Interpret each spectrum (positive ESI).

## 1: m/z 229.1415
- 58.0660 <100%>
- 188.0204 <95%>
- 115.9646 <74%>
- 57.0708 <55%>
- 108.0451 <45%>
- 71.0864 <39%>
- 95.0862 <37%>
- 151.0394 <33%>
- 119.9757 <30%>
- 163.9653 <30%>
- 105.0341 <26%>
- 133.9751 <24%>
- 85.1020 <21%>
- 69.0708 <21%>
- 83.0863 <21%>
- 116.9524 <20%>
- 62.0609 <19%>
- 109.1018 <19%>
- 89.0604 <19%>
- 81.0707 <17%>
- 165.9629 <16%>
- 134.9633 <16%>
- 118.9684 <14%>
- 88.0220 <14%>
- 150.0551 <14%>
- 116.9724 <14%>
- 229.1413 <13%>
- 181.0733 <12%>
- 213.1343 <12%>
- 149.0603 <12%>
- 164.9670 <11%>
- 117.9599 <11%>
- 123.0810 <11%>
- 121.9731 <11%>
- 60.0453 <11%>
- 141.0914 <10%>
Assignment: Best ion formula, uncertain: C10H22NaO4+. This scan alone may not settle the call. Much of the strong signal is not assigned to this ion. Retention time: 45 s.

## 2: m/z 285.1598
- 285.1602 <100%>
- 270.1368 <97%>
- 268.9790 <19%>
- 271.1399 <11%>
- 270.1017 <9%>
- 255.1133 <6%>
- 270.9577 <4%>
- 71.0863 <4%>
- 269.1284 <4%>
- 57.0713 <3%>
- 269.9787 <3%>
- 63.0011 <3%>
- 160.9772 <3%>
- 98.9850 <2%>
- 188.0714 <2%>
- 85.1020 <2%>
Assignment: Best ion formula, uncertain: C17H21N2O2+. (p = 0.69). Retention time: 317 s.
Peaks: m/z 285.1602 C17H21N2O2+ precursor; m/z 270.1368 C16H18N2O2+•; m/z 255.1133 C15H15N2O2+ loss of C2H6; m/z 71.0863 C5H11+

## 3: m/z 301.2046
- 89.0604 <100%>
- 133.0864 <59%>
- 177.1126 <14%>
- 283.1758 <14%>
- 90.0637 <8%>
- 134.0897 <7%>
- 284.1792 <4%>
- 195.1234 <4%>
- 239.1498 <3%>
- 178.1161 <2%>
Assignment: By mass alone: 89.0604 C4H9O2+. Often a marker: 89.0604 (polyethylene glycol unit); isomers are possible. Retention time: 357 s.

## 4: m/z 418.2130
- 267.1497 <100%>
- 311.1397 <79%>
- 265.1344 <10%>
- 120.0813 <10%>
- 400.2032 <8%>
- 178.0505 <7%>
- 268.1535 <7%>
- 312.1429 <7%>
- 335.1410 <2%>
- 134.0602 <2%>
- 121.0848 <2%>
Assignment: Ion C25H28N3O3+, likely [M+H]+ of C25H27N3O3; structure open. (p = 0.88). Retention time: 515 s.
Peaks: m/z 400.2032 C25H26N3O2+ loss of H2O; m/z 311.1397 C18H19N2O3+ loss of C7H9N; m/z 267.1497 C17H19N2O+ loss of C8H9NO2; m/z 265.1344 C17H17N2O+ loss of C8H11NO2; m/z 178.0505 C9H8NO3+; m/z 120.0813 C8H10N+

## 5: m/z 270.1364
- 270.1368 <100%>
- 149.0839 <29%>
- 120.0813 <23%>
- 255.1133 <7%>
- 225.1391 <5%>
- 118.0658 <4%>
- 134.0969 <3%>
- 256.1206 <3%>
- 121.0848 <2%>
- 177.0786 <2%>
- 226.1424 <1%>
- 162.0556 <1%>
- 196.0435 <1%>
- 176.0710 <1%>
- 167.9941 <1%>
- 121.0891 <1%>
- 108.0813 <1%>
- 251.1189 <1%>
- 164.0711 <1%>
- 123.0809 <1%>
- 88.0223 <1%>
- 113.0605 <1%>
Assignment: By mass alone: 134.0969 C9H12N+, 120.0813 C8H10N+, 118.0658 C8H8N+. Often a marker: 120.0813 (phenylalanine immonium); isomers are possible. Candidate ion formulas, none certain: C13H21ClN3O+ (score 0.20, explains 52%). Retention time: 602 s.

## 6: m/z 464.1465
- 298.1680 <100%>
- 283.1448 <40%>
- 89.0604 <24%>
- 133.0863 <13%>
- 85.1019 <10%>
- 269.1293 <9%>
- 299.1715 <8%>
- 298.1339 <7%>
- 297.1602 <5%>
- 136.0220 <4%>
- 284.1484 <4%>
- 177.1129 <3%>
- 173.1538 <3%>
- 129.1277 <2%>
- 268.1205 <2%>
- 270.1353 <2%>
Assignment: By mass alone: 89.0604 C4H9O2+, 85.1019 C6H13+. Often a marker: 89.0604 (polyethylene glycol unit); isomers are possible. Retention time: 886 s.

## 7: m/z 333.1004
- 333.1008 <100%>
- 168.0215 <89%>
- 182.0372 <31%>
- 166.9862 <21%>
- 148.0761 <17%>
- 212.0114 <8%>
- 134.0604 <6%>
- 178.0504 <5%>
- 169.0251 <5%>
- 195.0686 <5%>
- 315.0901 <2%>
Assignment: Candidate ion formulas, none certain: C16H18N2O4P+ (score 0.86, explains 82%). If right, neutral C16H17N2O4P, [M+H]+. If C16H18N2O4P+: peaks explained: 212.0114 C8H7NO4P+, 148.0761 C9H10NO+, 134.0604 C8H8NO+. Retention time: 910 s.

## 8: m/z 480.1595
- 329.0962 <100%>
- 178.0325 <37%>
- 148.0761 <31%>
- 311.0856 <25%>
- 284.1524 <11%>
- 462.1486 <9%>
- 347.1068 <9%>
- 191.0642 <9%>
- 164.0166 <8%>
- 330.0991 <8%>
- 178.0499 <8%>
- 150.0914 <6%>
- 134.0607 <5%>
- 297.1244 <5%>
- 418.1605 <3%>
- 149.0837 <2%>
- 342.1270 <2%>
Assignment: Best ion formula, uncertain: C25H26N3O5S+. (p = 0.55). Retention time: 917 s.
Peaks: m/z 311.0856 C17H15N2O2S+ loss of C8H11NO3; m/z 297.1244 C17H17N2O3+ loss of C8H9NO2S; m/z 191.0642 C10H11N2S+; m/z 178.0499 C9H8NO3+; m/z 178.0325 C9H8NOS+; m/z 164.0166 C8H6NOS+; m/z 150.0914 C9H12NO+; m/z 148.0761 C9H10NO+; m/z 134.0607 C8H8NO+

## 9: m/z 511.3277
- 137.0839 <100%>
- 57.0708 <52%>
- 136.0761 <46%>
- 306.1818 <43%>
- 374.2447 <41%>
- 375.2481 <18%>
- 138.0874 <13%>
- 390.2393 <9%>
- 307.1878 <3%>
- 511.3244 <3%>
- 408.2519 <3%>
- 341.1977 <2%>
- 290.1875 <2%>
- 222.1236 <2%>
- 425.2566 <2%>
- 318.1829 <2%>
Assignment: By mass alone: 136.0761 C8H10NO+, 57.0708 C4H9+. Often a marker: 136.0761 (tyrosine immonium); isomers are possible. Retention time: 919 s.

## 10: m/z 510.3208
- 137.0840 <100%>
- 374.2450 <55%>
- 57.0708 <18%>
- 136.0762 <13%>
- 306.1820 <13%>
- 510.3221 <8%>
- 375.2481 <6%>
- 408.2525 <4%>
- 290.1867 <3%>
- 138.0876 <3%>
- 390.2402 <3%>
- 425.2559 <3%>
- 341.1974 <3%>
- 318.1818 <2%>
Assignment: By mass alone: 136.0762 C8H10NO+, 57.0708 C4H9+. Retention time: 920 s.

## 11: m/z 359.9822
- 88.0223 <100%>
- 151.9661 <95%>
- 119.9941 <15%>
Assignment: Candidate ion formulas, none certain: C7H15KNO9S2+ (score 0.23, explains 95%). Retention time: 1002 s.

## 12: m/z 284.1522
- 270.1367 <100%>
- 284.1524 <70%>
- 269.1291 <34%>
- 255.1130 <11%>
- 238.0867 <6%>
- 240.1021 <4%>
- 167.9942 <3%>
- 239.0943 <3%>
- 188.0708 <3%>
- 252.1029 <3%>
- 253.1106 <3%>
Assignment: Best ion formula, uncertain: C15H18N5O+. (p = 0.64). Retention time: 1042 s.
Peaks: m/z 284.1524 C15H18N5O+ precursor; m/z 270.1367 C14H16N5O+ loss of CH2; m/z 269.1291 C14H15N5O+•; m/z 255.1130 C13H13N5O+•

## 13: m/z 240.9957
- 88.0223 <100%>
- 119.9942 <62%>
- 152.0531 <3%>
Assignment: Candidate ion formulas, none certain: C5H9N2O5S2+ (score 0.08, explains 72%). Retention time: 1051 s.

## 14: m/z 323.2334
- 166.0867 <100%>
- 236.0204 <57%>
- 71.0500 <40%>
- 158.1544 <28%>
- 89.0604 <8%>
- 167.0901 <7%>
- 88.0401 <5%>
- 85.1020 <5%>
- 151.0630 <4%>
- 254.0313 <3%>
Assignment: By mass alone: 89.0604 C4H9O2+, 88.0401 C3H6NO2+, 71.0500 C4H7O+. Retention time: 1085 s.

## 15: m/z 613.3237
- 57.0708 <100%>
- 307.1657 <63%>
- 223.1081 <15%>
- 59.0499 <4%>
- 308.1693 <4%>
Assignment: The ion at 307.1657 would be the monomer if this is a proton-bound dimer. By mass alone: 57.0708 C4H9+. Retention time: 1198 s.

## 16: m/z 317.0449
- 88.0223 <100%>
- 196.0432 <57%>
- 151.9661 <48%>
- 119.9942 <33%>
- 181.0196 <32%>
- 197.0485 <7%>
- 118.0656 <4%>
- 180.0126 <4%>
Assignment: Candidate ion formulas, none certain: C11H13N2O7S+ (score 0.08, explains 85%). Retention time: 1213 s.

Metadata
Source given for the study: environmental samples
Method: hydroxyl derivatization
Dataset: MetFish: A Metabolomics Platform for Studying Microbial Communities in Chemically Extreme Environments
